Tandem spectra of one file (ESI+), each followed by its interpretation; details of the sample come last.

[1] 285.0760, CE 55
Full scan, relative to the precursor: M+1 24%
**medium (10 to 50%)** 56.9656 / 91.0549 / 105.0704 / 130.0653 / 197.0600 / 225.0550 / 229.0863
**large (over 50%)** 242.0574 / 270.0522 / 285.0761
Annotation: Likely formula C16H12O5 ([M+H]+, ion C16H13O5+). Retention time: 6.5 min.

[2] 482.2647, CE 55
**small (up to 10%)** 70.0659 [C4H8N+] / 86.0970 [C5H12N+] / 127.0868 / 180.0891
**medium (10 to 50%)** 84.0814 [C5H10N+] / 178.0779 [C14H10+•]
**large (over 50%)** 179.0858 [C14H11+]
Annotation: Ion formula probably C27H36N3O5+. Retention time: 6.5 min.

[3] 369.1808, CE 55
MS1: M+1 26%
**small (up to 10%)** 130.0864 / 180.0890
**medium (10 to 50%)** 84.0814 [C5H10N+] / 178.0779 [C14H10+•]
**large (over 50%)** 179.0857 [C14H11+]
Annotation: Likely formula C21H24N2O4 ([M+H]+, ion C21H25N2O4+). Likely class: Fluorenes. Retention time: 6.5 min.
Chance of each structure for C21H24N2O4 [M+H]+: NC(CCCCNC(=O)OCC1c2ccccc2-c2ccccc21)C(=O)O 30%; Fmoc-Lys-OH, NCCCCC(NC(=O)OCC1c2ccccc2-c2ccccc21)C(=O)O 27%; other 43%

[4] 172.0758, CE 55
**medium (10 to 50%)** 72.0452 [C3H6NO+] / 80.9320 / 97.0081 / 117.0702 [C9H9+ loss of C2HNO] / 121.9583 / 130.0654 [C9H8N+ loss of C2H2O] / 143.0732 [C10H9N+•] / 148.9690 / 172.0758 [C11H10NO+ precursor]
**large (over 50%)** 144.0810 [C10H10N+ loss of CO]
Annotation: Likely formula C11H9NO ([M+H]+, ion C11H10NO+). The spectrum may be mixed. Retention time: 6.5 min.

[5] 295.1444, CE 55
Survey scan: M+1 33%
**small (up to 10%)** 56.9656 / 180.9605
**medium (10 to 50%)** 91.0549 [C7H7+] / 105.0704 [C8H9+] / 130.0654 [C9H8N+] / 203.8221 / 249.0483 / 251.0562 / 269.0276
**large (over 50%)** 120.0811 [C8H10N+]
Annotation: Ion formula probably C18H19N2O2+. Retention time: 6.5 min.

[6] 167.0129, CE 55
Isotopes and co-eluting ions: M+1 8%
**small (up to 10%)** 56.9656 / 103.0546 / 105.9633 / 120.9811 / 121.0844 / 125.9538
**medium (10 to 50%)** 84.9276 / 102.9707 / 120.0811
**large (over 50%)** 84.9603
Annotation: No confident match or formula. Retention time: 6.5 min.

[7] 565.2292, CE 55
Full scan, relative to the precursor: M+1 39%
**small (up to 10%)** 84.0814 [C5H10N+] / 86.0606 [C4H8NO+] / 110.0718 [C5H8N3+] / 127.0869 [C6H11N2O+] / 130.0651 [C9H8N+] / 189.0871 [C7H13N2O4+]
**medium (10 to 50%)** 180.0893
**large (over 50%)** 70.0659 [C4H8N+] / 178.0777 [C14H10+•] / 179.0858 [C14H11+]
Annotation: Ion formula probably C29H33N4O8+. Retention time: 6.6 min.

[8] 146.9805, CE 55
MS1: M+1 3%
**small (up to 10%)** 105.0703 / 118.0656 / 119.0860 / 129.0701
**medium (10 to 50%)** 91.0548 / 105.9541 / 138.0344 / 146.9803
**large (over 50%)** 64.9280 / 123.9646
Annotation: Reads as inorganic or metal-containing ion. Retention time: 6.6 min.

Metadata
Organism or sample type: Bacteroides thetaiotaomicron
MS platform: Thermo Q-Exactive HF
Preparation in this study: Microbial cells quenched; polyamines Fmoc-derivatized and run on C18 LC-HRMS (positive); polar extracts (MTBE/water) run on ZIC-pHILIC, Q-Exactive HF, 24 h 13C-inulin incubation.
Material: microbial cells
Method: Fmoc-derivatization-LC-HRMS
Treatment: 13C-labelled inulin tracer
Time: 24 h
Strain: ATCC 29148
Dataset: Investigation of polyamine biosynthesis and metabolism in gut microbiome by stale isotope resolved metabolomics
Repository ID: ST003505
